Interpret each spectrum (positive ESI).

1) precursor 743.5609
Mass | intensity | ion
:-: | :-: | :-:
81.0711 | 0.10 | 
107.0856 | 0.07 | C8H11+
146.9797 | 0.20 | 
184.0720 | 1.00 | 
185.0747 | 0.11 | 
232.8725 | 0.13 | 
258.1769 | 0.08 | 
337.2692 | 0.10 | 
560.5070 | 0.24 | 
561.5064 | 0.11 | 
601.5173 | 0.77 | 
602.5248 | 0.50 | C35H73NO4P+
603.5333 | 0.27 | 
684.4836 | 0.09 | 
685.4958 | 0.13 | 
740.5195 | 0.11 | 
741.5167 | 0.15 | 
743.5712 | 0.90 | C39H81N2NaO7P+ (precursor)
Assignment: Best ion formula, uncertain: C39H81N2NaO7P+. A better scan would help confirm this. Confidence 0.68. Retention time: 12.3 min.

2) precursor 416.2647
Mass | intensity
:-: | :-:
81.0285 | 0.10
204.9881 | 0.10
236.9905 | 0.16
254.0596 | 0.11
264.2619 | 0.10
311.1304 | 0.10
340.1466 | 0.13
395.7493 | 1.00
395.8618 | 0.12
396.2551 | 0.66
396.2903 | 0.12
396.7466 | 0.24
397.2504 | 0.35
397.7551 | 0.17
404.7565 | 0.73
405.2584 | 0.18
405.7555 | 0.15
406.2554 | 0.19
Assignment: No formula scored well. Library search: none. Retention time: 12.2 min.

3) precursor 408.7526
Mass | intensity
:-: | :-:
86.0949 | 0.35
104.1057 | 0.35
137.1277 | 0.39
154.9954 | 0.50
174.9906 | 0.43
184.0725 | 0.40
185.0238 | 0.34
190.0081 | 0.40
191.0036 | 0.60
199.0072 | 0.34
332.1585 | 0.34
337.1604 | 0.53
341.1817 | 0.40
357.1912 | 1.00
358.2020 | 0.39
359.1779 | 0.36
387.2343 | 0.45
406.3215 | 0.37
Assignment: Small ions: 104.1057 C5H14NO+, 86.0949 C5H12N+. No formula scored well. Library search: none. Retention time: 12.1 min.

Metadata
Species: Mus musculus
Acquired on: Bruker impact HD (Q-TOF)
Preparation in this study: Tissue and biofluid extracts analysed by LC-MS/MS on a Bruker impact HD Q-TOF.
Time: embryonic day 17.5
Project: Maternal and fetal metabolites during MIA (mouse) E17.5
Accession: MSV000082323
